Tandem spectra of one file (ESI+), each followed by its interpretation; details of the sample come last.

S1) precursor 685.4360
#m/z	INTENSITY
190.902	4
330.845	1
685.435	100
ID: The ion is C42H63NaO4P+. Another ion of the same compound would help confirm this. RT 671 s.

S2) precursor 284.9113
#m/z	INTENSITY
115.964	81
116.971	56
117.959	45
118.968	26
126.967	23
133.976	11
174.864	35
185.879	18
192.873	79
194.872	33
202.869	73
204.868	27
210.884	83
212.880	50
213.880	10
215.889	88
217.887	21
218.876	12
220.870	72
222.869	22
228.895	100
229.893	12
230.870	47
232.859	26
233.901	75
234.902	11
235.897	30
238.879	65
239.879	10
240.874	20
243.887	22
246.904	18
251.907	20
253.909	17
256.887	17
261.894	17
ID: Reads as inorganic or metal-containing ion. Estimated probability 0.80. RT 647 s.

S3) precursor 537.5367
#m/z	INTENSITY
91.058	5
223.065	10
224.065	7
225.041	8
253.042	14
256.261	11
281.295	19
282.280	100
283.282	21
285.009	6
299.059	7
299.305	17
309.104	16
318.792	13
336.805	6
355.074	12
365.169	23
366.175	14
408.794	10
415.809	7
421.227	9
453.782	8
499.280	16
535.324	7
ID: The ion is C34H69N2O2+. A better scan would help confirm this. RT 586 s.

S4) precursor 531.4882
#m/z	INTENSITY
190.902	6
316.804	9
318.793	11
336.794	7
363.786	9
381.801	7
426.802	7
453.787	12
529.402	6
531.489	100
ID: The ion is C32H64N2NaO2+. Another ion of the same compound would help confirm this. RT 640 s.

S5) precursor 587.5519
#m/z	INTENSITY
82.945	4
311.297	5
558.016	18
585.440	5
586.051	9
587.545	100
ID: The ion is C36H72N2NaO2+. Another ion of the same compound would help confirm this. RT 577 s.

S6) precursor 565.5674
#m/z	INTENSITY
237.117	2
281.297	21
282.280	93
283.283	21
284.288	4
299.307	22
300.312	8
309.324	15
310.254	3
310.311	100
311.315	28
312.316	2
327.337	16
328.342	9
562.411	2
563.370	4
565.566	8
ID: Fragment formulas: 310.311 C20H40NO+, 299.307 C18H39N2O+, 282.280 C18H36NO+. Likely N-[2-(hexadecanoylamino)ethyl]octadecanamide, CCCCCCCCCCCCCCCCCC(=O)NCCNC(=O)CCCCCCCCCCCCCCC or a close isomer (C36H72N2O2, [M+H]+). Estimated probability 0.73. RT 616 s.
Candidates for C36H72N2O2 [M+H]+, with the chance of each: 0.73 N-[2-(hexadecanoylamino)ethyl]octadecanamide, CCCCCCCCCCCCCCCCCC(=O)NCCNC(=O)CCCCCCCCCCCCCCC | 0.27 something else

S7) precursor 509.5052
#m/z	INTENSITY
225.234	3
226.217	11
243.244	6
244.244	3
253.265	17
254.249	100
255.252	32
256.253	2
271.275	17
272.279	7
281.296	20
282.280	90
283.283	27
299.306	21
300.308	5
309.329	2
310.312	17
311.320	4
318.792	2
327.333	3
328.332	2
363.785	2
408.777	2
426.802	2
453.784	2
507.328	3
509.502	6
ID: Fragments: 299.306 C18H39N2O+, 282.280 C18H36NO+, 281.296 C18H37N2+, 254.249 C16H32NO+. Tentatively N-[2-(tetradecanoylamino)ethyl]hexadecanamide, CCCCCCCCCCCCCCCC(=O)NCCNC(=O)CCCCCCCCCCCCC or a related isomer (C32H64N2O2, [M+H]+). Estimated probability 0.50. RT 638 s.
Candidates for C32H64N2O2 [M+H]+, with the chance of each: 0.50 N-[2-(tetradecanoylamino)ethyl]hexadecanamide, CCCCCCCCCCCCCCCC(=O)NCCNC(=O)CCCCCCCCCCCCC | 0.50 something else

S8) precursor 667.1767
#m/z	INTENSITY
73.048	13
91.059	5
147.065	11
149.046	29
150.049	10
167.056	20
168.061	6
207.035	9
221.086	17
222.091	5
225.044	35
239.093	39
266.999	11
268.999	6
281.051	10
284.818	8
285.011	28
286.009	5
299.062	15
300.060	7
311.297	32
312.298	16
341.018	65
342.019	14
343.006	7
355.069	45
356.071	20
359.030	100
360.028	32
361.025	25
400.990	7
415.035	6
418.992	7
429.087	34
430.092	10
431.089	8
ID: Reads as siloxane background ion. Estimated probability 0.95. RT 568 s.

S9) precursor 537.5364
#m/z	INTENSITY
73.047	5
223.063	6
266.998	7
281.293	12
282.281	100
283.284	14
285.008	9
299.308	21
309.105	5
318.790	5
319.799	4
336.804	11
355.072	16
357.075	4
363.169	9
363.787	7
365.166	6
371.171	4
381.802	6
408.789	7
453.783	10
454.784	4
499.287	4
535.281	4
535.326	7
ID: Fragment formulas: 299.308 C18H39N2O+, 282.281 C18H36NO+. Likely N-[2-(hexadecanoylamino)ethyl]hexadecanamide, CCCCCCCCCCCCCCCC(=O)NCCNC(=O)CCCCCCCCCCCCCCC or a close isomer (C34H68N2O2, [M+H]+). Estimated probability 0.71. RT 609 s.
Candidates for C34H68N2O2 [M+H]+, with the chance of each: 0.71 N-[2-(hexadecanoylamino)ethyl]hexadecanamide, CCCCCCCCCCCCCCCC(=O)NCCNC(=O)CCCCCCCCCCCCCCC | 0.29 something else

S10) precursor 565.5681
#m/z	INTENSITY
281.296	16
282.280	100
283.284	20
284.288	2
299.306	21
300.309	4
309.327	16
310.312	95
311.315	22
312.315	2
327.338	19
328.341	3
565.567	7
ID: Fragment formulas: 310.312 C20H40NO+, 282.280 C18H36NO+. Likely N-[2-(hexadecanoylamino)ethyl]octadecanamide, CCCCCCCCCCCCCCCCCC(=O)NCCNC(=O)CCCCCCCCCCCCCCC or a close isomer (C36H72N2O2, [M+H]+). Estimated probability 0.73. RT 585 s.
Candidates for C36H72N2O2 [M+H]+, with the chance of each: 0.73 N-[2-(hexadecanoylamino)ethyl]octadecanamide, CCCCCCCCCCCCCCCCCC(=O)NCCNC(=O)CCCCCCCCCCCCCCC | 0.27 something else

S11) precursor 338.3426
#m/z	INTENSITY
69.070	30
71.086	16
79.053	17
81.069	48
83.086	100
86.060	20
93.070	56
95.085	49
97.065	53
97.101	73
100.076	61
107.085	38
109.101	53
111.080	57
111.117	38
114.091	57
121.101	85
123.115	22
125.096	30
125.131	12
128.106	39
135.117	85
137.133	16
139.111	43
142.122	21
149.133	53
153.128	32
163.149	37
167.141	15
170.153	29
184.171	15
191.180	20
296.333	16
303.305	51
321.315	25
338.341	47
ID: Losses from the precursor: NH3 to 321.315, H2O + NH3 to 303.305, C2H2O to 296.333. Peaks explained: 135.117 C10H15+, 121.101 C9H13+, 97.101 C7H13+, 83.086 C6H11+. Likely formula C22H43NO ([M+H]+, ion C22H44NO+). Estimated probability 0.96. RT 552 s.

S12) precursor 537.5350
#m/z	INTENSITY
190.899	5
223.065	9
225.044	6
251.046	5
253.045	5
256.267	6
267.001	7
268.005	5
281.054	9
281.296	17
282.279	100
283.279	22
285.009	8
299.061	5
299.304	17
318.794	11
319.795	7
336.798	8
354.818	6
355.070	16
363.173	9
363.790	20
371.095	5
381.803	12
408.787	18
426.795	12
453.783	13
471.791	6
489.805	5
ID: Main product ions: 282.279 C18H36NO+, 281.296 C18H37N2+. Tentatively N-[2-(hexadecanoylamino)ethyl]hexadecanamide, CCCCCCCCCCCCCCCC(=O)NCCNC(=O)CCCCCCCCCCCCCCC or a related isomer (C34H68N2O2, [M+H]+). RT 640 s.

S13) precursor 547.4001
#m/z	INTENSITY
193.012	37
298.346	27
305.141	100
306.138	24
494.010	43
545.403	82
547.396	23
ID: Fragment formulas: 305.141 C17H21O5+, 193.012 C9H5O5+. Likely formula C33H54O6 ([M+H]+, ion C33H55O6+). Much of the strong signal is not assigned to this ion. RT 647 s.

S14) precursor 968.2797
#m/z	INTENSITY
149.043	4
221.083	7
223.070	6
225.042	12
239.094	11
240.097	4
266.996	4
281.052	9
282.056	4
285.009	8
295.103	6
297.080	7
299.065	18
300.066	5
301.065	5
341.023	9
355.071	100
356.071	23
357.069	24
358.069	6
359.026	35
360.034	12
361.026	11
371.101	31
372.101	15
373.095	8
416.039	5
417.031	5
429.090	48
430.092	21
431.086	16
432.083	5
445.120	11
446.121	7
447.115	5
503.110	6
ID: Reads as siloxane background ion. Estimated probability 0.95. RT 650 s.

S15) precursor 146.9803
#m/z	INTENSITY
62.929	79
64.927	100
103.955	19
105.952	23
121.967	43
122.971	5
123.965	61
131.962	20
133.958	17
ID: Reads as inorganic or metal-containing ion. Estimated probability 0.80. RT 666 s.

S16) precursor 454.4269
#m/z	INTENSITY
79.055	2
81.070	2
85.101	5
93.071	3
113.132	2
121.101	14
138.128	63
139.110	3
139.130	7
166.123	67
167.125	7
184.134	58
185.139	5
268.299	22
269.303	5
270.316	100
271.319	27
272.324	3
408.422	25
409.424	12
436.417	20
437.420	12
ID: Losses from the precursor: H2O to 436.417, CH2O2 to 408.422. Fragment formulas: 270.316 C18H40N+, 184.134 C10H18NO2+, 166.123 C10H16NO+, 138.128 C9H16N+. Tentatively 10-(octadecylamino)-10-oxodecanoic acid, CCCCCCCCCCCCCCCCCCNC(=O)CCCCCCCCC(=O)O or a related isomer (C28H55NO3, [M+H]+). Likely class: Fatty Acyls. Estimated probability 0.69. RT 551 s.
Candidates for C28H55NO3 [M+H]+, with the chance of each: 0.69 10-(octadecylamino)-10-oxodecanoic acid, CCCCCCCCCCCCCCCCCCNC(=O)CCCCCCCCC(=O)O | 0.31 something else

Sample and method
Source: Acinonyx jubatus
Acquired on: maXis
Run details: method: C18 UHPLC, maXis Q-TOF, positive mode; extract: 50% methanol; material: feces; treatment: diet transition phase 2
Data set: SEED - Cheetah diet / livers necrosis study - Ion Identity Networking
